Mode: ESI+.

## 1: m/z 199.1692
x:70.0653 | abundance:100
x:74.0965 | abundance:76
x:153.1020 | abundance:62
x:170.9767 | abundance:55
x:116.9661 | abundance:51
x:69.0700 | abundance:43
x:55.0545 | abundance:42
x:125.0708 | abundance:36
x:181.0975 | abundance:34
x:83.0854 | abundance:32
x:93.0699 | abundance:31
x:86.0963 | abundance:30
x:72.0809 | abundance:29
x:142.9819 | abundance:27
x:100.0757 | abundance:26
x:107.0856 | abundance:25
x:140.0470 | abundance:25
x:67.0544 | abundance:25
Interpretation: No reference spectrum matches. No confident formula. Fragments with one fitting formula: 83.0854 C6H11+, 69.0700 C5H9+, 67.0544 C5H7+, 55.0545 C4H7+. RT = 108 s

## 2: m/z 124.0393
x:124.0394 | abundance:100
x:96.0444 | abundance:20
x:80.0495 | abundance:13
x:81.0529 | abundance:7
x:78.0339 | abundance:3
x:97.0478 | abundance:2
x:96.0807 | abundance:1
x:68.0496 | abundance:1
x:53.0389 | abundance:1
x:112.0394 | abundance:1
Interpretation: [M+H]+ of C6H5NO2; a weak lead is nicotinic acid, O=C(O)c1cccnc1 or something close to it. Class: Pyridines and derivatives. RT = 111 s.
Chance of each structure for C6H5NO2 [M+H]+: 45% nicotinic acid, O=C(O)c1cccnc1; 55% other
Assigned peaks: 53.0389 C4H5+ (C2HNO2 lost); 68.0496 C4H6N+ (C2O2 lost); 78.0339 C5H4N+ (CH2O2 lost); 80.0495 C5H6N+ (CO2 lost); 96.0444 C5H6NO+ (CO lost); 124.0394 precursor

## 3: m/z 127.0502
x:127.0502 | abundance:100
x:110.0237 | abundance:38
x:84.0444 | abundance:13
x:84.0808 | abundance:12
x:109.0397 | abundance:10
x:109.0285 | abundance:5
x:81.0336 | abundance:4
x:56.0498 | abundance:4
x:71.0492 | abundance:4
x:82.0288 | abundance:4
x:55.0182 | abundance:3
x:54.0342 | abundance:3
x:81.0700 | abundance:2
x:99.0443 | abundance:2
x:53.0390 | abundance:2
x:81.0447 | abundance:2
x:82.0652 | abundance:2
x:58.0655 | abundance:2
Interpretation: [M+H]+ of C5H6N2O2, probably Thymine, Cc1cnc(O)nc1O. Class: Diazines. RT = 112 s.
Chance of each structure for C5H6N2O2 [M+H]+: 72% Thymine, Cc1cnc(O)nc1O; 28% other
Assigned peaks: 53.0390 C4H5+ (CH2N2O2 lost); 54.0342 C3H4N+ (C2H3NO2 lost); 55.0182 C3H3O+ (C2H4N2O lost); 56.0498 C3H6N+ (C2HNO2 lost); 71.0492 C4H7O+ (CN2O lost); 81.0447 C4H5N2+ (CH2O2 lost); 82.0288 C4H4NO+ (CH3NO lost); 84.0444 C4H6NO+ (HNCO lost); 109.0397 C5H5N2O+ (H2O lost); 110.0237 C5H4NO2+ (NH3 lost); 127.0502 precursor

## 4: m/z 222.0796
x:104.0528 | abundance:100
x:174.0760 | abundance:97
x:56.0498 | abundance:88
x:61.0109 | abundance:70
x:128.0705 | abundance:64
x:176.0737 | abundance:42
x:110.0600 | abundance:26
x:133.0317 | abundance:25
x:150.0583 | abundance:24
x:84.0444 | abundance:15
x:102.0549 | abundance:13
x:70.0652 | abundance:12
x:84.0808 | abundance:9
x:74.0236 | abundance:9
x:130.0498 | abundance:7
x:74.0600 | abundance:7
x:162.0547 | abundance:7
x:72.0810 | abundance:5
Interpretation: [M+H]+ of C8H15NO4S, probably N-lactoyl-Methionine, CSCCC(NC(=O)C(C)O)C(=O)O. Class: Carboxylic acids and derivatives. RT = 123 s.
Chance of each structure for C8H15NO4S [M+H]+: 75% N-lactoyl-Methionine, CSCCC(NC(=O)C(C)O)C(=O)O; 25% other
Assigned peaks: 56.0498 C3H6N+; 61.0109 C2H5S+; 70.0652 C4H8N+; 72.0810 C4H10N+; 74.0236 C2H4NO2+; 74.0600 C3H8NO+; 84.0444 C4H6NO+; 84.0808 C5H10N+; 102.0549 C4H8NO2+; 104.0528 C4H10NS+; 110.0600 C6H8NO+; 128.0705 C6H10NO2+ (C2H6O2S lost); 130.0498 C5H8NO3+ (C3H8OS lost); 133.0317 C5H9O2S+ (C3H7NO2 lost); 150.0583 C5H12NO2S+ (C3H4O2 lost); 174.0760 C7H12NO4+ (CH4S lost); 176.0737 C7H14NO2S+ (CH2O2 lost)

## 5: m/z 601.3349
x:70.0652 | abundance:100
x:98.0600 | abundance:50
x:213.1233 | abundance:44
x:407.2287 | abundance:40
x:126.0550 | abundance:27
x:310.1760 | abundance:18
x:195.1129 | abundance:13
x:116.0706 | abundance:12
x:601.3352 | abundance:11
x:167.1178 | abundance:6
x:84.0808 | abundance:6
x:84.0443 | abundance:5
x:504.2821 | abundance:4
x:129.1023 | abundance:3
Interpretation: Likely O=C(O)C1CCCN1C(=O)C1CCCN1C(=O)C1CCCN1C(=O)C1CCCN1C(=O)C1CCCN1C(=O)C1CCCN1 or a close isomer (C30H44N6O7, [M+H]+). RT = 129 s.
Chance of each structure for C30H44N6O7 [M+H]+: 74% O=C(O)C1CCCN1C(=O)C1CCCN1C(=O)C1CCCN1C(=O)C1CCCN1C(=O)C1CCCN1C(=O)C1CCCN1; 26% other
Assigned peaks: 70.0652 C4H8N+; 84.0443 C4H6NO+; 84.0808 C5H10N+; 98.0600 C5H8NO+; 116.0706 C5H10NO2+; 126.0550 C6H8NO2+; 167.1178 C9H15N2O+; 195.1129 C10H15N2O2+; 213.1233 C10H17N2O3+; 310.1760 C15H24N3O4+; 407.2287 C20H31N4O5+; 504.2821 C25H38N5O6+ (C5H7NO lost); 601.3352 precursor

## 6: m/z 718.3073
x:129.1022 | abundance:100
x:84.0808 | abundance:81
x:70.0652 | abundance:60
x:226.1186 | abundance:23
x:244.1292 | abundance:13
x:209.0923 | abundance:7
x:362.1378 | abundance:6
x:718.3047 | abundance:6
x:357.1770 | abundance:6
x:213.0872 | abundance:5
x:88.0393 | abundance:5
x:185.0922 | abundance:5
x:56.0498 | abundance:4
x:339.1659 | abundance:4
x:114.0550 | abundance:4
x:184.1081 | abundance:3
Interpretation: Ion formula probably C29H48N7O12S+. RT = 131 s.
Assigned peaks: 70.0652 C4H8N+; 84.0808 C5H10N+; 88.0393 C3H6NO2+; 129.1022 C6H13N2O+; 185.0922 C8H13N2O3+; 209.0923 C10H13N2O3+; 213.0872 C9H13N2O4+; 226.1186 C10H16N3O3+; 244.1292 C10H18N3O4+; 357.1770 C15H25N4O6+; 718.3047 precursor

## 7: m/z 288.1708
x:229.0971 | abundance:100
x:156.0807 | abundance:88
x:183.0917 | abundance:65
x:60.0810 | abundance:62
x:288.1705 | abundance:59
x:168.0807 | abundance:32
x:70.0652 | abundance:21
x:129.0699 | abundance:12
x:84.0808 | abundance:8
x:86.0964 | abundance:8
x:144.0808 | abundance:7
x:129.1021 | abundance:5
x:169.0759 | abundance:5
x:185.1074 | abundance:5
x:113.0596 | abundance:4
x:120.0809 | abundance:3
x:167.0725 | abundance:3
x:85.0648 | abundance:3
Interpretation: Ion formula probably C16H22N3O2+. RT = 132 s.
Chance of each structure for C16H22N3O2 [M]+: 20% C[N+](C)(C)CC1NC(C(=O)O)Cc2c1[nH]c1ccccc21 (in silico); 80% other
Assigned peaks: 60.0810 C3H10N+; 70.0652 C4H8N+; 84.0808 C5H10N+; 86.0964 C5H12N+; 113.0596 C6H9O2+; 129.0699 C10H9+; 129.1021 C6H13N2O+; 144.0808 C10H10N+; 156.0807 C11H10N+; 168.0807 C12H10N+; 169.0759 C11H9N2+; 183.0917 C12H11N2+; 185.1074 C12H13N2+; 229.0971 C13H13N2O2+ (C3H9N lost); 288.1705 precursor

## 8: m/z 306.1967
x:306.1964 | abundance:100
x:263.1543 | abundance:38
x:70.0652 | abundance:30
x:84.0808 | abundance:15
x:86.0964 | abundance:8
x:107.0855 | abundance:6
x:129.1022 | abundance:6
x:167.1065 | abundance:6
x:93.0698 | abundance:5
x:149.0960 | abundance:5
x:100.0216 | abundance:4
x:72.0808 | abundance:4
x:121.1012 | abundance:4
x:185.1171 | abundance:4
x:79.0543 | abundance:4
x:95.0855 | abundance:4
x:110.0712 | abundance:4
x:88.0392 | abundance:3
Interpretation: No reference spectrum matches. Ranked ion formulas (unconfirmed): C20H24N3+ 0.21. Fragments with one fitting formula: 129.1022 C6H13N2O+, 121.1012 C9H13+, 110.0712 C5H8N3+, 107.0855 C8H11+, 95.0855 C7H11+, 93.0698 C7H9+, 88.0392 C3H6NO2+, 86.0964 C5H12N+, 84.0808 C5H10N+, 79.0543 C6H7+, 72.0808 C4H10N+, 70.0652 C4H8N+. Often a marker: 86.0964 (leucine or isoleucine immonium), 84.0808 (lysine or pipecolate immonium), 70.0652 (proline immonium); isomers are possible. RT = 134 s

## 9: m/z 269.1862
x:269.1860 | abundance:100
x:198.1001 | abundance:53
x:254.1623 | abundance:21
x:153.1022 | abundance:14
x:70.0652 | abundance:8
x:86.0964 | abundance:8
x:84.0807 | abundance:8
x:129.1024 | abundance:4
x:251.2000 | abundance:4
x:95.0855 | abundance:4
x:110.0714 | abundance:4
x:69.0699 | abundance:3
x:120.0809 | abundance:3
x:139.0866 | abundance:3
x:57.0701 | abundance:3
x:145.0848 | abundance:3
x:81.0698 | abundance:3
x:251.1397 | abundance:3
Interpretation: Ion formula probably C14H25N2O3+. The call may need more than this one scan. RT = 134 s.
Assigned peaks: 57.0701 C4H9+; 69.0699 C5H9+; 70.0652 C4H8N+; 81.0698 C6H9+; 84.0807 C5H10N+; 86.0964 C5H12N+; 95.0855 C7H11+; 120.0809 C8H10N+; 129.1024 C6H13N2O+; 139.0866 C7H11N2O+; 153.1022 C8H13N2O+; 198.1001 C9H14N2O3+•; 254.1623 C13H22N2O3+•; 269.1860 precursor

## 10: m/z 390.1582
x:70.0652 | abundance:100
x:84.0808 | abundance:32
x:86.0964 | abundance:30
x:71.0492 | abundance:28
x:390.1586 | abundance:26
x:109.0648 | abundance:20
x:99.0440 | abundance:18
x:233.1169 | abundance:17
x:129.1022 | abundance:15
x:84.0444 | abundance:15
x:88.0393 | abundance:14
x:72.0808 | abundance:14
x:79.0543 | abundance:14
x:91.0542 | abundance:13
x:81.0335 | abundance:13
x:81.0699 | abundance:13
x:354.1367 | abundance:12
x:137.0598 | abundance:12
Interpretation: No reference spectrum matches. Ranked ion formulas (unconfirmed): C17H28NO7S+ 0.56. Top candidate: [M+H]+ of C17H27NO7S. Assuming C17H28NO7S+: fragments: 354.1367 C17H24NO5S+, 233.1169 C14H17O3+, 137.0598 C8H9O2+, 109.0648 C7H9O+, 99.0440 C5H7O2+, 91.0542 C7H7+, 88.0393 C3H6NO2+, 86.0964 C5H12N+, 84.0808 C5H10N+, 84.0444 C4H6NO+, 81.0699 C6H9+, 81.0335 C5H5O+, 79.0543 C6H7+, 72.0808 C4H10N+, 71.0492 C4H7O+, 70.0652 C4H8N+. Mass differences fit 2 H2O to 354.1367. RT = 135 s

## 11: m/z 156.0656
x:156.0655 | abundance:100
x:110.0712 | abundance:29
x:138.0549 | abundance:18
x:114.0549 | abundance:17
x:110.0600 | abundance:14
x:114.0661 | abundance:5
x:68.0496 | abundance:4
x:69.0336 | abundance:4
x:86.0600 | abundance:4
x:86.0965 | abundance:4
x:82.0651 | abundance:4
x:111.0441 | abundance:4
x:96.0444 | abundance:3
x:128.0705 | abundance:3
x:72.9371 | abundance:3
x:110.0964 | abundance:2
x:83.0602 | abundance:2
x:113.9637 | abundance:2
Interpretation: Ion formula C7H10NO3+; adduct and structure open. RT = 135 s.
Assigned peaks: 68.0496 C4H6N+ (C3H4O3 lost); 69.0336 C4H5O+ (C3H5NO2 lost); 82.0651 C5H8N+ (C2H2O3 lost); 86.0600 C4H8NO+ (C3H2O2 lost); 96.0444 C5H6NO+ (C2H4O2 lost); 110.0600 C6H8NO+ (CH2O2 lost); 111.0441 C6H7O2+ (CH3NO lost); 114.0549 C5H8NO2+ (C2H2O lost); 128.0705 C6H10NO2+ (CO lost); 138.0549 C7H8NO2+ (H2O lost); 156.0655 precursor

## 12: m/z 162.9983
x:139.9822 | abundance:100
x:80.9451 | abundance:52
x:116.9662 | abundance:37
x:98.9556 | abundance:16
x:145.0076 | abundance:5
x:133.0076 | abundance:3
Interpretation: Likely inorganic or metal-containing ion. A better scan would help confirm this. RT = 135 s

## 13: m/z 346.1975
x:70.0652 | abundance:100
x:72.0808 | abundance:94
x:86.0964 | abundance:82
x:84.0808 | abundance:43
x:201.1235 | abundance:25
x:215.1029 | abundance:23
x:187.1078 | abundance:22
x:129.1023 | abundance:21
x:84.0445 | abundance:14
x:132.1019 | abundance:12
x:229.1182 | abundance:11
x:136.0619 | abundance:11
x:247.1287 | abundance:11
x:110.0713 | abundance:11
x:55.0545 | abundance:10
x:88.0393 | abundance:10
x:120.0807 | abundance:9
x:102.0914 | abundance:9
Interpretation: Ion formula probably C15H28N3O6+. RT = 136 s.
Assigned peaks: 55.0545 C4H7+; 70.0652 C4H8N+; 72.0808 C4H10N+; 84.0445 C4H6NO+; 84.0808 C5H10N+; 86.0964 C5H12N+; 88.0393 C3H6NO2+; 102.0914 C5H12NO+; 110.0713 C5H8N3+; 120.0807 C8H10N+; 129.1023 C6H13N2O+; 132.1019 C6H14NO2+; 187.1078 C8H15N2O3+; 201.1235 C9H17N2O3+; 215.1029 C9H15N2O4+; 229.1182 C10H17N2O4+; 247.1287 C10H19N2O5+ (C5H9NO lost)

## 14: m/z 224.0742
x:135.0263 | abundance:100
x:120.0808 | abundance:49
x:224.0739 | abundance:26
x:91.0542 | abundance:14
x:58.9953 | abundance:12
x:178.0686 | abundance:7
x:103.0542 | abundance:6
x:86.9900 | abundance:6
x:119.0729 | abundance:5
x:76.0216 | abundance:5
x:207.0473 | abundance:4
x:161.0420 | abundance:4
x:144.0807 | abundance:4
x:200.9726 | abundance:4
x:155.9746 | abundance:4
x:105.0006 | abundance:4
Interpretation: Tentatively 2-benzyl-1,3-thiazolidine-4-carboxylic acid, O=C(O)C1CSC(Cc2ccccc2)N1 (C11H13NO2S, [M+H]+). Class: Carboxylic acids and derivatives. RT = 137 s.
Chance of each structure for C11H13NO2S [M+H]+: 67% 2-benzyl-1,3-thiazolidine-4-carboxylic acid, O=C(O)C1CSC(Cc2ccccc2)N1; 4% 2-(4-methylphenyl)-1,3-thiazolidine-4-carboxylic acid, Cc1ccc(C2NC(C(=O)O)CS2)cc1; 29% other
Assigned peaks: 58.9953 C2H3S+; 76.0216 C2H6NS+; 86.9900 C3H3OS+; 91.0542 C7H7+; 103.0542 C8H7+; 120.0808 C8H10N+; 135.0263 C8H7S+ (C3H7NO2 lost); 161.0420 C10H9S+ (CH5NO2 lost); 178.0686 C10H12NS+ (CH2O2 lost); 207.0473 C11H11O2S+ (NH3 lost); 224.0739 precursor

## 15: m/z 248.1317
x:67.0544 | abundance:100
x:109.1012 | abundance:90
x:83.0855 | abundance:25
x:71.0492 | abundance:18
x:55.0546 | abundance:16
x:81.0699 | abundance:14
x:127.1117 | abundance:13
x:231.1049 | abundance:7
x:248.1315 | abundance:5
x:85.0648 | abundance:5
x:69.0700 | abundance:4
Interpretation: Ion formula probably C11H22NO3S+. Class: Carboxylic acids and derivatives. RT = 137 s.
Assigned peaks: 55.0546 C4H7+; 67.0544 C5H7+; 69.0700 C5H9+; 71.0492 C4H7O+; 81.0699 C6H9+; 83.0855 C6H11+; 85.0648 C5H9O+; 109.1012 C8H13+; 127.1117 C8H15O+; 231.1049 C11H19O3S+ (NH3 lost); 248.1315 precursor

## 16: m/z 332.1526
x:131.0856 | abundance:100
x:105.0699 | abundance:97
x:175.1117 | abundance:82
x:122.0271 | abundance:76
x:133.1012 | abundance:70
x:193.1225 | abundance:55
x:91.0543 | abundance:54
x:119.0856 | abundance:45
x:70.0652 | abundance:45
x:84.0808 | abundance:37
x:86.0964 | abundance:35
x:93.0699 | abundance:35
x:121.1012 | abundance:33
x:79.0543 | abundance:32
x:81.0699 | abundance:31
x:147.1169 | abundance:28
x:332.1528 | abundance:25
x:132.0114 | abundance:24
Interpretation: C15H26NO5S+; most likely C15H25NO5S as [M+H]+. No structure assigned. RT = 138 s.
Assigned peaks: 70.0652 C4H8N+; 79.0543 C6H7+; 81.0699 C6H9+; 84.0808 C5H10N+; 86.0964 C5H12N+; 91.0543 C7H7+; 93.0699 C7H9+; 105.0699 C8H9+; 119.0856 C9H11+; 121.1012 C9H13+; 122.0271 C3H8NO2S+; 131.0856 C10H11+; 132.0114 C4H6NO2S+; 133.1012 C10H13+; 147.1169 C11H15+; 175.1117 C12H15O+; 193.1225 C12H17O2+; 332.1528 precursor

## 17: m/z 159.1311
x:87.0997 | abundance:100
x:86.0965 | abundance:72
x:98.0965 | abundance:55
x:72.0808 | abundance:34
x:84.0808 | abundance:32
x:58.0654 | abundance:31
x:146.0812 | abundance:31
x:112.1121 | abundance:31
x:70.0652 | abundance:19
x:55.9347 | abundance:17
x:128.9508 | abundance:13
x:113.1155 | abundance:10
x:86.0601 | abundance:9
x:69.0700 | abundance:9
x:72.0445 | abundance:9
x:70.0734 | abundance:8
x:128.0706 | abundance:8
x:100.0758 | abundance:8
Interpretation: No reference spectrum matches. No confident formula. RT = 140 s

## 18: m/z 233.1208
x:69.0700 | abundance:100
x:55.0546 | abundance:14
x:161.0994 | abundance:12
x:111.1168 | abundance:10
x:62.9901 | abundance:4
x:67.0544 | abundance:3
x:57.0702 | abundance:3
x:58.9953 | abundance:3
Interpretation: Ion formula probably C11H21O3S+. RT = 142 s.
Assigned peaks: 55.0546 C4H7+; 62.9901 CH3OS+; 69.0700 C5H9+; 111.1168 C8H15+; 161.0994 C8H17OS+ (C3H4O2 lost)

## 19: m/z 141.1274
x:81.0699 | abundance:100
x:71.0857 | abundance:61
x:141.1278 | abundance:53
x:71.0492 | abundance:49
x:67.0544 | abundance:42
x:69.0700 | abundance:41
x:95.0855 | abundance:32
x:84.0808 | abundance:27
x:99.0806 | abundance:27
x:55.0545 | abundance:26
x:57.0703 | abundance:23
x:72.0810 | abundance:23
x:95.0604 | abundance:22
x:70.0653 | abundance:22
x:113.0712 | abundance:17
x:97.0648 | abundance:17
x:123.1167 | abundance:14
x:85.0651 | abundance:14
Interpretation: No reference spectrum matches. No confident formula. Mass differences fit H2O to 123.1167, C3H6 to 99.0806, C2H6O to 95.0855, C4H8 to 85.0651. Fragments with one fitting formula: 123.1167 C9H15+, 99.0806 C6H11O+, 97.0648 C6H9O+, 95.0855 C7H11+, 85.0651 C5H9O+, 84.0808 C5H10N+, 81.0699 C6H9+, 72.0810 C4H10N+, 71.0857 C5H11+, 71.0492 C4H7O+, 70.0653 C4H8N+, 69.0700 C5H9+, 67.0544 C5H7+, 57.0703 C4H9+, 55.0545 C4H7+. Often a marker: 84.0808 (lysine or pipecolate immonium), 70.0653 (proline immonium); isomers are possible. RT = 143 s

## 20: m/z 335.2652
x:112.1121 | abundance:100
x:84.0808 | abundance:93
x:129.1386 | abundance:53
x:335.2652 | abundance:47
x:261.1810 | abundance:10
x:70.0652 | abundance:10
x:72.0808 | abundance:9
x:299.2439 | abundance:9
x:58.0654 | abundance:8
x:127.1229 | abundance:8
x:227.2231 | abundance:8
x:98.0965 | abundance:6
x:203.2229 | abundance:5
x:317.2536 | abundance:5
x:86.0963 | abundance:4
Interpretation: C15H35N4O4+; most likely C15H34N4O4 as [M+H]+. No structure assigned. RT = 144 s.
Chance of each structure for C15H34N4O4 [M+H]+: 6% NCCCNCCCCNCCCNC1OCC(O)C(O)C1O (in silico); 6% NCCCNCCCCNCCCNC1OC(CO)C(O)C1O (in silico); 88% other
Assigned peaks: 58.0654 C3H8N+; 70.0652 C4H8N+; 72.0808 C4H10N+; 84.0808 C5H10N+; 86.0963 C5H12N+; 98.0965 C6H12N+; 112.1121 C7H14N+; 127.1229 C7H15N2+; 129.1386 C7H17N2+; 203.2229 C10H27N4+; 227.2231 C12H27N4+; 261.1810 C12H25N2O4+ (C3H10N2 lost); 299.2439 C15H31N4O2+ (2 H2O lost); 317.2536 C15H33N4O3+ (H2O lost); 335.2652 precursor

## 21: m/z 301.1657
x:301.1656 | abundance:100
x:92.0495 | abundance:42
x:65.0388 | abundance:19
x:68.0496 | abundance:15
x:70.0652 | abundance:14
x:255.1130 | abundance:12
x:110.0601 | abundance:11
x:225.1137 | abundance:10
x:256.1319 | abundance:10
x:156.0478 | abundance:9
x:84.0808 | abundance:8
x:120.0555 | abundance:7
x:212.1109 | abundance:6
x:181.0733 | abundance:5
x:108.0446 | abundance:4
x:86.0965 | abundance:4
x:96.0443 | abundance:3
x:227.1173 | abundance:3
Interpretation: C16H21N4O2+; most likely C16H20N4O2 as [M+H]+. No structure assigned. RT = 144 s.
Chance of each structure for C16H20N4O2 [M+H]+: 40% Disperse Black 9, Nc1ccc(N=Nc2ccc(N(CCO)CCO)cc2)cc1; 60% other
Assigned peaks: 65.0388 C5H5+; 68.0496 C4H6N+; 70.0652 C4H8N+; 84.0808 C5H10N+; 86.0965 C5H12N+; 92.0495 C6H6N+; 96.0443 C5H6NO+; 108.0446 C6H6NO+; 110.0601 C6H8NO+; 120.0555 C6H6N3+; 225.1137 C13H13N4+ (C3H8O2 lost); 255.1130 C15H15N2O2+ (CH6N2 lost); 256.1319 C14H16N4O+•; 301.1656 precursor

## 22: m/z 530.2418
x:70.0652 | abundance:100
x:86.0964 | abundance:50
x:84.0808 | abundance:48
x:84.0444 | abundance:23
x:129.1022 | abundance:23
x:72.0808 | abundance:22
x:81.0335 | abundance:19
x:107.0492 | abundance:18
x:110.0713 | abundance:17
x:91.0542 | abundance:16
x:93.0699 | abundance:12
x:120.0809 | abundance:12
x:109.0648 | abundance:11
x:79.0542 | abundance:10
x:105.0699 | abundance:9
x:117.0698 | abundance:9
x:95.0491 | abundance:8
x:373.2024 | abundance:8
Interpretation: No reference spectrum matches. No confident formula. Fragments with one fitting formula: 129.1022 C6H13N2O+, 120.0809 C8H10N+, 117.0698 C9H9+, 110.0713 C5H8N3+, 109.0648 C7H9O+, 107.0492 C7H7O+, 105.0699 C8H9+, 95.0491 C6H7O+, 93.0699 C7H9+, 91.0542 C7H7+, 86.0964 C5H12N+, 84.0808 C5H10N+, 84.0444 C4H6NO+, 81.0335 C5H5O+, 79.0542 C6H7+, 72.0808 C4H10N+, 70.0652 C4H8N+. Often a marker: 110.0713 (histidine immonium), 91.0542 (benzyl or tropylium), 86.0964 (leucine or isoleucine immonium); isomers are possible. RT = 144 s

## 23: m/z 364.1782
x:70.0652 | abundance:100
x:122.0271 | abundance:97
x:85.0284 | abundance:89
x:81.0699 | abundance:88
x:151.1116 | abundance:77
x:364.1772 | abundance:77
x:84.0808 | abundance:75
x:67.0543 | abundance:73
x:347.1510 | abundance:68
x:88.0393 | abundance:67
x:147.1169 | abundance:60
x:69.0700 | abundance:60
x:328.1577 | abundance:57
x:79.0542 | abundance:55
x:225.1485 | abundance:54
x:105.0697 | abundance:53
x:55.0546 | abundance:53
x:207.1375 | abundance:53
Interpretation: C16H30NO6S+; most likely C16H29NO6S as [M+H]+. No structure assigned. A better scan would help confirm this. RT = 148 s.
Chance of each structure for C16H29NO6S [M+H]+: 12% CCCCCC(=O)CCC(=O)CCCCC(=O)NCCS(=O)(=O)O (in silico); 3% CCCCCC(=O)CCCC(=O)CCCC(=O)NCCS(=O)(=O)O (in silico); 85% other
Assigned peaks: 55.0546 C4H7+; 67.0543 C5H7+; 69.0700 C5H9+; 70.0652 C4H8N+; 79.0542 C6H7+; 81.0699 C6H9+; 84.0808 C5H10N+; 85.0284 C4H5O2+; 88.0393 C3H6NO2+; 105.0697 C8H9+; 122.0271 C3H8NO2S+; 147.1169 C11H15+; 151.1116 C10H15O+; 207.1375 C13H19O2+; 225.1485 C13H21O3+; 328.1577 C16H26NO4S+ (2 H2O lost); 347.1510 C16H27O6S+ (NH3 lost); 364.1772 precursor

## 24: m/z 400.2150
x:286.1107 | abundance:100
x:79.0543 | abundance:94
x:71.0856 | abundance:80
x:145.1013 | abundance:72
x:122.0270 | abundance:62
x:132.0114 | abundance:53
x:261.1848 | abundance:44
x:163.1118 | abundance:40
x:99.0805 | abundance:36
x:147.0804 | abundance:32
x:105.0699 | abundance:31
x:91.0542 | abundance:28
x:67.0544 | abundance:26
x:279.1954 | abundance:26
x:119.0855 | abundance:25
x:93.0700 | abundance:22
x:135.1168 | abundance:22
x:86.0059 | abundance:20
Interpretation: Ion formula probably C20H34NO5S+. RT = 154 s.
Assigned peaks: 67.0544 C5H7+; 71.0856 C5H11+; 79.0543 C6H7+; 86.0059 C3H4NS+; 91.0542 C7H7+; 93.0700 C7H9+; 99.0805 C6H11O+; 105.0699 C8H9+; 119.0855 C9H11+; 122.0270 C3H8NO2S+; 132.0114 C4H6NO2S+; 135.1168 C10H15+; 145.1013 C11H13+; 147.0804 C10H11O+; 163.1118 C11H15O+; 261.1848 C17H25O2+; 279.1954 C17H27O3+; 286.1107 C13H20NO4S+

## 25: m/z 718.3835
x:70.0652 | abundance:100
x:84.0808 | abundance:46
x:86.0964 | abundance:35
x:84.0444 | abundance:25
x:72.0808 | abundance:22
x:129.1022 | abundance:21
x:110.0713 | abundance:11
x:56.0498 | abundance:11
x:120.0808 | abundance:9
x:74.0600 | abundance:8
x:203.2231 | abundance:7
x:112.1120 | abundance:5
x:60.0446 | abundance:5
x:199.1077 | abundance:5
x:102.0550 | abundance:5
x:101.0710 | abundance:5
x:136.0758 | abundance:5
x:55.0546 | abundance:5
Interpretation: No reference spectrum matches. No confident formula. Fragments with one fitting formula: 129.1022 C6H13N2O+, 120.0808 C8H10N+, 112.1120 C7H14N+, 110.0713 C5H8N3+, 86.0964 C5H12N+, 84.0808 C5H10N+, 84.0444 C4H6NO+, 74.0600 C3H8NO+, 72.0808 C4H10N+, 70.0652 C4H8N+, 60.0446 C2H6NO+, 56.0498 C3H6N+. Often a marker: 86.0964 (leucine or isoleucine immonium), 84.0808 (lysine or pipecolate immonium), 84.0444 (glutamate or glutamine fragment); isomers are possible. RT = 158 s

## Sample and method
Source: Mus musculus
MS platform: Q Exactive
Sample: distance from anus: 35 cm; setting: jejunum; time: 89 days post infection; material: small intestine tissue; health: healthy; method: C8 reverse phase, positive mode, Q Exactive ddMS2; treatment: uninfected control
Study: Mice GIMap Small-Intestine Positive
Repository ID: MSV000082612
